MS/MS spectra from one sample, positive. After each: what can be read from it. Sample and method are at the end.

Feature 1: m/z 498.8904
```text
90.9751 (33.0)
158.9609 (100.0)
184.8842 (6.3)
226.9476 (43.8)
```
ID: Reads as inorganic or metal-containing ion. Estimated probability 0.80. RT 596 s.

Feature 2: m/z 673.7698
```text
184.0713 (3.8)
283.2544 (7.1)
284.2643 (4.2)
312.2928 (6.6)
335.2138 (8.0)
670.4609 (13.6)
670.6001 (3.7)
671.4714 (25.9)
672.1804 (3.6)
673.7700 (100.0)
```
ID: Reads as inorganic or metal-containing ion. A better scan would help confirm this. Estimated probability 0.61. RT 578 s.

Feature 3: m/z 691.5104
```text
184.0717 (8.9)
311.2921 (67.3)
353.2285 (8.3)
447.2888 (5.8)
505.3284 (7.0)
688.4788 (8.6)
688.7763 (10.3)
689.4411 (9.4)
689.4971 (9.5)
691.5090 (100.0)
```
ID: Best ion formula, uncertain: C39H72NaO8+. A better scan would help confirm this. RT 538 s.

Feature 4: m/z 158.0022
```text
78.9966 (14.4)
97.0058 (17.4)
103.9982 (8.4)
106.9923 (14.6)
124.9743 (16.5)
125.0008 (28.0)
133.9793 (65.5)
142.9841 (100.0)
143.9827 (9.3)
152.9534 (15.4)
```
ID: Reads as inorganic or metal-containing ion. Estimated probability 0.80. RT 166 s.

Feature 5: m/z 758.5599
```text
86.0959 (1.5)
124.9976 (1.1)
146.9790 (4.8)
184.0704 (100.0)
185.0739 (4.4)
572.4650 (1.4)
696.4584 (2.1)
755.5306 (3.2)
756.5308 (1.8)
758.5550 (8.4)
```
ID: Best ion formula, uncertain: C42H79NO8P+. The selected precursor is its M+2 isotope peak. RT 566 s.

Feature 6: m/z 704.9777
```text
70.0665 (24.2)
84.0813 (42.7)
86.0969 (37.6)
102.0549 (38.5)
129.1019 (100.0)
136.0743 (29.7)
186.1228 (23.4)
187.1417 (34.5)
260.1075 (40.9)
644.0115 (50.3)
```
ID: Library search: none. No formula scored well. RT 240 s.

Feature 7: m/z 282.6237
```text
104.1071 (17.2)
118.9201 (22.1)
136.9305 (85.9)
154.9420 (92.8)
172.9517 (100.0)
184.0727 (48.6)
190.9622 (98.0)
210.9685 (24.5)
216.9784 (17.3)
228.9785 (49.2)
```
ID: Reads as inorganic or metal-containing ion. Estimated probability 0.80. RT 373 s.

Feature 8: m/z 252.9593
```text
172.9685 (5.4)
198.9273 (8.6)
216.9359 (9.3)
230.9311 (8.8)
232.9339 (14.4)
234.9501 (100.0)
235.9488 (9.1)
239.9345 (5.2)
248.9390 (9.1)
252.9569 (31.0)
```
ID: Reads as inorganic or metal-containing ion. Estimated probability 0.80. RT 228 s.

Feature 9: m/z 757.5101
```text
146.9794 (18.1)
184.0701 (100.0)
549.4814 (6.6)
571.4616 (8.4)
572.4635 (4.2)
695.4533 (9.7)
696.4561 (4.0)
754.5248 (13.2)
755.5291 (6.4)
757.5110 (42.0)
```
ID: Best ion formula, uncertain: C40H74N2O9P+. A better scan would help confirm this. RT 564 s.

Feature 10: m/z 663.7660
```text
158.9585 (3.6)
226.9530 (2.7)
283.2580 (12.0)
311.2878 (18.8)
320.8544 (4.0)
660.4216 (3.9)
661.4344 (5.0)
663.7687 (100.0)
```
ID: Reads as inorganic or metal-containing ion. A better scan would help confirm this. Estimated probability 0.78. RT 595 s.

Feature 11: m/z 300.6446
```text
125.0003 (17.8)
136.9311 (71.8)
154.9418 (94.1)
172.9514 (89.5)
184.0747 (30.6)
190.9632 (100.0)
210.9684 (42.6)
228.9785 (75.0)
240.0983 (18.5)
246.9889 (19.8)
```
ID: Reads as inorganic or metal-containing ion. Estimated probability 0.80. RT 419 s.

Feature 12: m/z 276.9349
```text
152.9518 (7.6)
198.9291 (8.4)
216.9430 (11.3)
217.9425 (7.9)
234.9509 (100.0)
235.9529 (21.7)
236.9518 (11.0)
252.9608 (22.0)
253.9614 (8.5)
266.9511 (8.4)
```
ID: Reads as inorganic or metal-containing ion. Estimated probability 0.80. RT 359 s.

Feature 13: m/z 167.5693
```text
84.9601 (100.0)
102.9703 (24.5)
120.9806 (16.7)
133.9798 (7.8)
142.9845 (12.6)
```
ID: Reads as inorganic or metal-containing ion. Estimated probability 0.80. RT 408 s.

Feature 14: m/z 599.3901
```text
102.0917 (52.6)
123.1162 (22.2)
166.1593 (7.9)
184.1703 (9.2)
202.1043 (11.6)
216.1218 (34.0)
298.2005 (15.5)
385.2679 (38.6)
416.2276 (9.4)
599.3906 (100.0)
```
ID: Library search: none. No formula scored well. RT 180 s.

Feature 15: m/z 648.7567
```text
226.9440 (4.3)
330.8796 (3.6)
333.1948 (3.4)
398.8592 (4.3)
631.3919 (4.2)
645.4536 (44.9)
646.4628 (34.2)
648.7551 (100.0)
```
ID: Reads as inorganic or metal-containing ion. A better scan would help confirm this. Estimated probability 0.78. RT 597 s.

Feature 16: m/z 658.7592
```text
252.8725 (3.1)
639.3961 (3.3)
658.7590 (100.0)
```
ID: Reads as inorganic or metal-containing ion. A better scan would help confirm this. Estimated probability 0.76. RT 580 s.

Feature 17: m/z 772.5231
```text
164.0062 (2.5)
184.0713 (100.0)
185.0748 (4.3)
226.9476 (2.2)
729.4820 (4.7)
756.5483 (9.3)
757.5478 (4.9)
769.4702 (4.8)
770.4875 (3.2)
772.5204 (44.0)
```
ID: Best ion formula, uncertain: C43H76NNaO7P+. Class: Glycerophospholipids. Another ion of the same compound would help confirm this. Estimated probability 0.82. RT 544 s.
Peak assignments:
  729.4820: C41H71NaO7P+ loss of C2H5N
  772.5204: precursor

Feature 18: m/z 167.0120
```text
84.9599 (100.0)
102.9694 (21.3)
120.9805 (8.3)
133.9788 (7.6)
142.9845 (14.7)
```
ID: Reads as inorganic or metal-containing ion. Estimated probability 0.80. RT 267 s.

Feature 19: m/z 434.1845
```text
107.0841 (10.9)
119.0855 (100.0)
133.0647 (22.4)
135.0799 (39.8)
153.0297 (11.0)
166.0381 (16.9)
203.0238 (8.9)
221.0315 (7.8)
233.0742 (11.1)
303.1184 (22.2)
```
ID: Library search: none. No formula scored well. RT 347 s.

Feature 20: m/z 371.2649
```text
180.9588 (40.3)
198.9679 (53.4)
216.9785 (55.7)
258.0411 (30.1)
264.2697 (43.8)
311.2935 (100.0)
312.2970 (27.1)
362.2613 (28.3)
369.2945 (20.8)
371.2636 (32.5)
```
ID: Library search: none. No formula scored well. RT 489 s.

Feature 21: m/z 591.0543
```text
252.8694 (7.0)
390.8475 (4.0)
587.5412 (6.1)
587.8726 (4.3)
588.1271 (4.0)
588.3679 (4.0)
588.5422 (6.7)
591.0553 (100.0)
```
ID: Reads as inorganic or metal-containing ion. Estimated probability 0.80. RT 563 s.

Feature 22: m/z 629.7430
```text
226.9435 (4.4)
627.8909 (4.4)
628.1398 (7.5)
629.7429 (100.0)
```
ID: Reads as inorganic or metal-containing ion. Estimated probability 0.80. RT 585 s.

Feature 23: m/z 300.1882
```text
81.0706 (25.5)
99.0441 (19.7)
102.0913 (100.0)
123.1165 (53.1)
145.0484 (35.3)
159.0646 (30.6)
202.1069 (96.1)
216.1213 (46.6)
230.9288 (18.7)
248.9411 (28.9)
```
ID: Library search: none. No formula scored well. RT 177 s.

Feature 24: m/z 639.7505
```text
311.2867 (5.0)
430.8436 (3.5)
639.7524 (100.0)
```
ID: Reads as inorganic or metal-containing ion. A better scan would help confirm this. Estimated probability 0.77. RT 568 s.

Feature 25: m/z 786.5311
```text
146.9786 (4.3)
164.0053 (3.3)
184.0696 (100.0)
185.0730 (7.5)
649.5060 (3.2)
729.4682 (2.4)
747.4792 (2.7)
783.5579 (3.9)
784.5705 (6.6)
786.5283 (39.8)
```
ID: Best ion formula, uncertain: C42H77NO10P+. A better scan would help confirm this. RT 577 s.

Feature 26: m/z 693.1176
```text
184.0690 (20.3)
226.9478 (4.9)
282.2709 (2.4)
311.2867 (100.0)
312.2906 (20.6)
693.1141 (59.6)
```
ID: Reads as inorganic or metal-containing ion. A better scan would help confirm this. Estimated probability 0.69. RT 592 s.

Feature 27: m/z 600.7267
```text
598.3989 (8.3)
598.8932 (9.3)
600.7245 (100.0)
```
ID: Reads as inorganic or metal-containing ion. A better scan would help confirm this. Estimated probability 0.78. RT 547 s.

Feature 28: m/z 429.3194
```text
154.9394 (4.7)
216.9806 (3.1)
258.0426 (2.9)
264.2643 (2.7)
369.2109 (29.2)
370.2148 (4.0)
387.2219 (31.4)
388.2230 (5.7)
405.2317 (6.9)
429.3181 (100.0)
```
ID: Best ion formula, uncertain: C24H45O6+. A better scan would help confirm this. RT 434 s.

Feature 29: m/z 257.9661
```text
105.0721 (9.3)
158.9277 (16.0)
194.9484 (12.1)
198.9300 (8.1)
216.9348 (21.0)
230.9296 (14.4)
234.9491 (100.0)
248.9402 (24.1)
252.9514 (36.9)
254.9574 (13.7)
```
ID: Reads as inorganic or metal-containing ion. Estimated probability 0.80. RT 322 s.

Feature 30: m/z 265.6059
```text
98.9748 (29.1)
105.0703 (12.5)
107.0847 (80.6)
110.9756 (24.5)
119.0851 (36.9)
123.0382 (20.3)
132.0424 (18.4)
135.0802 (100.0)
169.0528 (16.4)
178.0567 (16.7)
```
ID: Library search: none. No formula scored well. RT 347 s.

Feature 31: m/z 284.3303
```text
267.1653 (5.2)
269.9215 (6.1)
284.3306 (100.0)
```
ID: Best ion formula, uncertain: C19H42N+. A better scan would help confirm this. RT 459 s.

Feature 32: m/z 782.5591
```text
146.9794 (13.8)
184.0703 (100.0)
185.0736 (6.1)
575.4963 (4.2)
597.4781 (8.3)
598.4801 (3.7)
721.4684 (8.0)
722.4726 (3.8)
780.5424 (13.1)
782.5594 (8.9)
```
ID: Best ion formula, uncertain: C42H80NNaO8P+. The selected precursor is its M+2 isotope peak. Estimated probability 0.76. RT 567 s.

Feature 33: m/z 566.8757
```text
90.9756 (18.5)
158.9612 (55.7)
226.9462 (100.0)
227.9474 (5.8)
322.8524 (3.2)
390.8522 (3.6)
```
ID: Reads as inorganic or metal-containing ion. Estimated probability 0.80. RT 605 s.

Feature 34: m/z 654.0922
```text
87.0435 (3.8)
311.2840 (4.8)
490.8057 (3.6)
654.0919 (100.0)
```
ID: Reads as inorganic or metal-containing ion. A better scan would help confirm this. Estimated probability 0.76. RT 566 s.

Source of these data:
Organism or sample type: Mus musculus
Mass spectrometer: impact
Preparation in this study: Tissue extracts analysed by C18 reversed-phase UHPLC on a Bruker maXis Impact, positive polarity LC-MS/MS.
Sample: treatment: Candida colonization; method: C18 RP-UHPLC positive maXis Impact; material: uterus
Tags: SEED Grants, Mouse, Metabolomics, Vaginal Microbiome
